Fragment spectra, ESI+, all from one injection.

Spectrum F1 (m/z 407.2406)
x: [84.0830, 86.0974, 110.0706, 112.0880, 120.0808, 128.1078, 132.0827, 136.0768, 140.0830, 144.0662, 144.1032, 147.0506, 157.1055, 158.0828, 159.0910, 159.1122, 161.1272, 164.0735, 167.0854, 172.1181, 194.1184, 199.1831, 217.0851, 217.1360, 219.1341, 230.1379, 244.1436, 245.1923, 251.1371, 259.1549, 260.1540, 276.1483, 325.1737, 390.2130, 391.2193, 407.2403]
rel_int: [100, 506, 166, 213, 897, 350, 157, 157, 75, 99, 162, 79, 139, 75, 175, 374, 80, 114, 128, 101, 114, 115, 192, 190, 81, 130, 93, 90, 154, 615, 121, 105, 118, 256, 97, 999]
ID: Losses from the precursor: NH3 to 390.2130. Fragments with one fitting formula: 158.0828 C7H12NO3+, 144.1032 C7H14NO2+, 144.0662 C6H10NO3+, 128.1078 C7H14NO+, 86.0974 C5H12N+. No formula scored well. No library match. RT = 1.5 min

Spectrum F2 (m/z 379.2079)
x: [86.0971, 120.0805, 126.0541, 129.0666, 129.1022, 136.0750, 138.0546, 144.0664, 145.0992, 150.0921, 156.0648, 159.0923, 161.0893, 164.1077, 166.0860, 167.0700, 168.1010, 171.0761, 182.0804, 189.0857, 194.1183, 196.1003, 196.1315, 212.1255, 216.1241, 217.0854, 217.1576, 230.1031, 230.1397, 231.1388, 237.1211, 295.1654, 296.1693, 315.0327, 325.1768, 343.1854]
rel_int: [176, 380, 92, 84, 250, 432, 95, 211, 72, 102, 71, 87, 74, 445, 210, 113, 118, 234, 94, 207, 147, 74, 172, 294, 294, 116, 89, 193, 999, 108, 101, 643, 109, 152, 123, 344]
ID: Losses from the precursor: 3 H2O to 325.1768. Fragments with one fitting formula: 159.0923 C10H11N2+, 150.0921 C9H12NO+, 144.0664 C6H10NO3+, 86.0971 C5H12N+. No formula scored well. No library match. RT = 1.5 min

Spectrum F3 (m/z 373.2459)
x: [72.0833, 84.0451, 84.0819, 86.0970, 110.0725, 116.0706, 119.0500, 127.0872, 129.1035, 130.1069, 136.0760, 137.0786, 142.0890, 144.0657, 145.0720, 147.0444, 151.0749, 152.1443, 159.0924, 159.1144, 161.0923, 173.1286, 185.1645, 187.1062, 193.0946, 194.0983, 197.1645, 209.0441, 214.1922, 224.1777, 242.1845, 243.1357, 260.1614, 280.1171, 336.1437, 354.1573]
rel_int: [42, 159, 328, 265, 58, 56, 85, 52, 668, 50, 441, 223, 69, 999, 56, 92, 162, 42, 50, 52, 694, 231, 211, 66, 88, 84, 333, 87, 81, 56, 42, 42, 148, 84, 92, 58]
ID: Fragments: 197.1645 C11H21N2O+, 161.0923 C6H13N2O3+, 144.0657 C6H10NO3+. Ion C17H33N4O5+, likely [M+H]+ of C17H32N4O5; structure open. RT = 1.5 min.
Possible structures for C17H32N4O5 [M+H]+ (probability): CC(C)CC(N)C(=O)NC(C(=O)NC(CCCC(N)=O)C(=O)O)C(C)C (in silico) (0.08) | CC(=O)NC(C(=O)NC(C(=O)NC(CC(C)C)C(N)=O)C(C)C)C(C)O (0.03) | not listed (0.89)

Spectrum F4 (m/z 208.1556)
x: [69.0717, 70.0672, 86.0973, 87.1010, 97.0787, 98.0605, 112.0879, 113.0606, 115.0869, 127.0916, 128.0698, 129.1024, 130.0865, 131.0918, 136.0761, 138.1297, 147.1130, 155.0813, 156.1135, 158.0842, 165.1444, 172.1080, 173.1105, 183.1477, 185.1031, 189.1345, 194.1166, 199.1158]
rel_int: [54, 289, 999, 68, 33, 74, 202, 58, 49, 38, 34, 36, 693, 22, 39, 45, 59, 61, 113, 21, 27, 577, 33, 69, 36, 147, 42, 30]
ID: Fragments with one fitting formula: 86.0973 C5H12N+. No formula scored well. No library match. RT = 1.6 min

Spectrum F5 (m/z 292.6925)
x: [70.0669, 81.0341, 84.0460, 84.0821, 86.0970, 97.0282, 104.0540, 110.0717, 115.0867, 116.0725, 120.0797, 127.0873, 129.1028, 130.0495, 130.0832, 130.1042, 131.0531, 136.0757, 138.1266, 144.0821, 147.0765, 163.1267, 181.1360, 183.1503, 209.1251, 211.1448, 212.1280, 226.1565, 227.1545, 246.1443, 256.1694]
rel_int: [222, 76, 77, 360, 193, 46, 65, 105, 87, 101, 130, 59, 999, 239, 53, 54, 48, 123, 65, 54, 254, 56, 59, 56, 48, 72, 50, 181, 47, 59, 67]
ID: Fragments with one fitting formula: 86.0970 C5H12N+, 81.0341 C5H5O+. No formula scored well. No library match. RT = 1.6 min

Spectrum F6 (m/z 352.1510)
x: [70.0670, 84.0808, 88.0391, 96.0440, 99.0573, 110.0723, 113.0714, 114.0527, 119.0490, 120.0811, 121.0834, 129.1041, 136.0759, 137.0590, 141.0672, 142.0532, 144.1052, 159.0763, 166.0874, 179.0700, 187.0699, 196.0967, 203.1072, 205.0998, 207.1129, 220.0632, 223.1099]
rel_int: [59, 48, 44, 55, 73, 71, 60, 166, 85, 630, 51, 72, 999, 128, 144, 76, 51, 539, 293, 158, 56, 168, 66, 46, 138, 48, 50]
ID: Ion C16H22N3O6+, likely [M+H]+ of C16H21N3O6; structure open. RT = 1.6 min.
Possible structures for C16H21N3O6 [M+H]+ (probability): Asp-Ala-Phe, CC(NC(=O)C(N)CC(=O)O)C(=O)NC(Cc1ccccc1)C(=O)O (0.19) | Ala-Asp-Phe, CC(N)C(=O)NC(CC(=O)O)C(=O)NC(Cc1ccccc1)C(=O)O (0.11) | Gly-Glu-Phe, NCC(=O)NC(CCC(=O)O)C(=O)NC(Cc1ccccc1)C(=O)O (0.07) | not listed (0.63)

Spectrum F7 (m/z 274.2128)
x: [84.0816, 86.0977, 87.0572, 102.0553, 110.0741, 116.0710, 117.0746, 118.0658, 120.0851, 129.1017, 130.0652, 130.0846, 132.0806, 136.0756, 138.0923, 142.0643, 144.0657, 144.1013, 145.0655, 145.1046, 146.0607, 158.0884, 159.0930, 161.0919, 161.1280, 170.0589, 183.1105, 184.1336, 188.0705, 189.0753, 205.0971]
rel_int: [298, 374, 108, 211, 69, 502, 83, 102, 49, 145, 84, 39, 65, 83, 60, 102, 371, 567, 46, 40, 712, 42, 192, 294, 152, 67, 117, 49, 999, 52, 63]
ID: Ion formula probably C13H28N3O3+. The call may need more than this one scan. RT = 1.6 min.
Possible structures for C13H27N3O3 [M+H]+ (probability): CC(C)C(NC(=O)C(N)CCCCN(C)C)C(=O)O (in silico) (0.11) | not listed (0.89)

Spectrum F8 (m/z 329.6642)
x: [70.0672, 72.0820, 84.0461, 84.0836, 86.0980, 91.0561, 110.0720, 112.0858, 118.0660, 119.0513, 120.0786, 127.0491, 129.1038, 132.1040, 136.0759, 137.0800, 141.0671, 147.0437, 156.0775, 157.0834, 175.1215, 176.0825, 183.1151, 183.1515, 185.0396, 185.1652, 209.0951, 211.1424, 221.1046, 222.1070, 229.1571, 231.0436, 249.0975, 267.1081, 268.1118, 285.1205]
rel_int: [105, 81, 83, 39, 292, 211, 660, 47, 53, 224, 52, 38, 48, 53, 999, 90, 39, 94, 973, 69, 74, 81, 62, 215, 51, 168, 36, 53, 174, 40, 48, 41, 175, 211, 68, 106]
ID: Fragments with one fitting formula: 118.0660 C8H8N+, 72.0820 C4H10N+. No formula scored well. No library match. RT = 1.7 min

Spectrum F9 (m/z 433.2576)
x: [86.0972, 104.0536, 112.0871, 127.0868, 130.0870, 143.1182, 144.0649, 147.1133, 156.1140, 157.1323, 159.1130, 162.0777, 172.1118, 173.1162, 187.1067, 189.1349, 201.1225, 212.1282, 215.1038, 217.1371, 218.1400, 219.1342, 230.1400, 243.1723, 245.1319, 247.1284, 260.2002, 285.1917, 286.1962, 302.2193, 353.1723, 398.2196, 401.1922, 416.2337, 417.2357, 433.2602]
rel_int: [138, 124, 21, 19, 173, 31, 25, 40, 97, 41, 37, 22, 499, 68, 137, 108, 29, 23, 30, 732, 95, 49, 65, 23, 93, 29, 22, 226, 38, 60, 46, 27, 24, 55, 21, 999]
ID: Fragments with one fitting formula: 147.1133 C6H15N2O2+, 130.0870 C6H12NO2+, 86.0972 C5H12N+. No formula scored well. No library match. RT = 1.7 min

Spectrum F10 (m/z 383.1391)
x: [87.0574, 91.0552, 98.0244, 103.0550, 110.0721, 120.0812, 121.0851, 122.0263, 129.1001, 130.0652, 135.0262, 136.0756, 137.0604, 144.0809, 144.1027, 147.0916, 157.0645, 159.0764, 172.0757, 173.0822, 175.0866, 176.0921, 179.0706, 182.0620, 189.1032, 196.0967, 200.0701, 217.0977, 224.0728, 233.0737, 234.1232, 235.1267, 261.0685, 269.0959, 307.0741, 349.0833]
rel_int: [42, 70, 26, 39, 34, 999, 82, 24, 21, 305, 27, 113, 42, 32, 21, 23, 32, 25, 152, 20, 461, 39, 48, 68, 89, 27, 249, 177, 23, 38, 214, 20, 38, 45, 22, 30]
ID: Tentatively Asn-Phe-Cys, NC(=O)CC(N)C(=O)NC(Cc1ccccc1)C(=O)NC(CS)C(=O)O or a related isomer (C16H22N4O5S, [M+H]+). RT = 1.7 min.
Possible structures for C16H22N4O5S [M+H]+ (probability): Asn-Phe-Cys, NC(=O)CC(N)C(=O)NC(Cc1ccccc1)C(=O)NC(CS)C(=O)O (0.60) | not listed (0.40)

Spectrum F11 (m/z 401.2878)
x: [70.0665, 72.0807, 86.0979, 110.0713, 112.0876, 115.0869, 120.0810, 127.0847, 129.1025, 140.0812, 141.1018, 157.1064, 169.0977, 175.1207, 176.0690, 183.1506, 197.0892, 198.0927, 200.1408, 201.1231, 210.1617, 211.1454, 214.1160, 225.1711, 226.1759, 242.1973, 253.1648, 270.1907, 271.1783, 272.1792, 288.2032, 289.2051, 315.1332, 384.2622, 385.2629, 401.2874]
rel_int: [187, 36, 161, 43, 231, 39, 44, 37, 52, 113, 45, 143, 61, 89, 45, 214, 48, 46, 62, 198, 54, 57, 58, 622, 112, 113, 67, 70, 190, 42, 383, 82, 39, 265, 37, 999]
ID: Losses from the precursor: NH3 to 384.2622. Fragments: 384.2622 C18H34N5O4+, 288.2032 C12H26N5O3+, 225.1711 C11H21N4O+, 112.0876 C5H10N3+. Tentatively Arg-Ile-Ile, CCC(C)C(NC(=O)C(NC(=O)C(N)CCCN=C(N)N)C(C)CC)C(=O)O or a related isomer (C18H36N6O4, [M+H]+). RT = 1.8 min.
Possible structures for C18H36N6O4 [M+H]+ (probability): Arg-Ile-Ile, CCC(C)C(NC(=O)C(NC(=O)C(N)CCCN=C(N)N)C(C)CC)C(=O)O (0.11) | not listed (0.89)

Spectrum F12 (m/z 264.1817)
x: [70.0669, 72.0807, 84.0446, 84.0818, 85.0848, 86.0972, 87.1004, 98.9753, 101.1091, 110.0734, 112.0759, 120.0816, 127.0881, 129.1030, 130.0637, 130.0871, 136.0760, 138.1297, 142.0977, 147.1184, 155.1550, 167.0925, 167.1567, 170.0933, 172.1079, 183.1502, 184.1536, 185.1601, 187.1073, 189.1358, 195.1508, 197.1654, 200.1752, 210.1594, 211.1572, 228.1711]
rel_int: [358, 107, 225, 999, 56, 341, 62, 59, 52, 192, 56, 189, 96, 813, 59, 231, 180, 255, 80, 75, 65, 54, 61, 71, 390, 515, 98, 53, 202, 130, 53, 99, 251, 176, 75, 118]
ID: Fragments with one fitting formula: 155.1550 C9H19N2+, 142.0977 C6H12N3O+, 130.0871 C6H12NO2+, 127.0881 C6H11N2O+, 86.0972 C5H12N+, 84.0818 C5H10N+, 72.0807 C4H10N+. Candidate ion formulas, none certain: C13H22N5O+ 0.08. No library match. RT = 1.8 min

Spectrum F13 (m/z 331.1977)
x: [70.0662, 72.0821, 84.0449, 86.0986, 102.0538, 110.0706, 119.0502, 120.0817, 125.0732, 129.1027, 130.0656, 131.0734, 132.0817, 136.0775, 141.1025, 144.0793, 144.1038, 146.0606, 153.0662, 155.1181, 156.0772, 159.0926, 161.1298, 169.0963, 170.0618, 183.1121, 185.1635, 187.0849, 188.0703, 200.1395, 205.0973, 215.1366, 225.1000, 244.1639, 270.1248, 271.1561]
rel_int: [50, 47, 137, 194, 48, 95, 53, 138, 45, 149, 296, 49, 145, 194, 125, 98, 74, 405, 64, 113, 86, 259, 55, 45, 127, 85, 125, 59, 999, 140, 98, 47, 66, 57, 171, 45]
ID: Fragments with one fitting formula: 132.0817 C9H10N+, 130.0656 C9H8N+, 84.0449 C4H6NO+. No formula scored well. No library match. RT = 1.8 min

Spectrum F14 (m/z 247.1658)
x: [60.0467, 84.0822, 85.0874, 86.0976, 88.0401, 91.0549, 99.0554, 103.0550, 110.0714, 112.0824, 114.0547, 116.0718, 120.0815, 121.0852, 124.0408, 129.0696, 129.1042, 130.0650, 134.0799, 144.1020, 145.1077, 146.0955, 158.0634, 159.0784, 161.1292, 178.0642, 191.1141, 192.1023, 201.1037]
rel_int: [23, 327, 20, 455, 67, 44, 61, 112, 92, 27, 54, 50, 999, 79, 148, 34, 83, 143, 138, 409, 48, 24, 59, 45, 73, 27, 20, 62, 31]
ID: Fragments: 161.1292 C7H17N2O2+, 144.1020 C7H14NO2+, 130.0650 C9H8N+, 103.0550 C8H7+, 88.0401 C3H6NO2+, 86.0976 C5H12N+. Ion formula probably C11H23N2O4+. Class: Carboxylic acids and derivatives. RT = 1.8 min

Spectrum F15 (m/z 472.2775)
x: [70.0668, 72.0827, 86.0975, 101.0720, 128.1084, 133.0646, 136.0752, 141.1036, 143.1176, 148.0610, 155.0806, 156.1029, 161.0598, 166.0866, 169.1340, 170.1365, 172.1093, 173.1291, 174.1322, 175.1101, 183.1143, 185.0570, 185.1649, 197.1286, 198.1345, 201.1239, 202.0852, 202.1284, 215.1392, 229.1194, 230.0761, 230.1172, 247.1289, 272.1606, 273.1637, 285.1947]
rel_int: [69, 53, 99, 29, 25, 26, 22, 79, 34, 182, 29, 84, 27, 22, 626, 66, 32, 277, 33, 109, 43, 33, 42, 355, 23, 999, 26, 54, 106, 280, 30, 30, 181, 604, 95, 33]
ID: Ion C21H38N5O7+, likely [M+H]+ of C21H37N5O7; structure open. RT = 1.8 min.
Possible structures for C21H37N5O7 [M+H]+ (probability): CC(C)CC(NC(=O)C(N)CO)C(=O)N1CCCC1C(=O)NC(C(=O)NCC(=O)O)C(C)C (in silico) (0.09) | CCC(C)C(NC(=O)C(N)CO)C(=O)N1CCCC1C(=O)NC(C(=O)NCC(=O)O)C(C)C (in silico) (0.04) | not listed (0.87)

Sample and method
Source given for the study: food metagenome
Mass spectrometer: maXis
Extract: ethanol-water (19:1)
Method: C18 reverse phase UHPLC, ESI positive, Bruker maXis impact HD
Material: Kiwi_fruit_raw
Setting: solid material, frozen
Food category: food_source_plant
Dataset: GFOP - Food - Beverage - Data set 1
Keywords: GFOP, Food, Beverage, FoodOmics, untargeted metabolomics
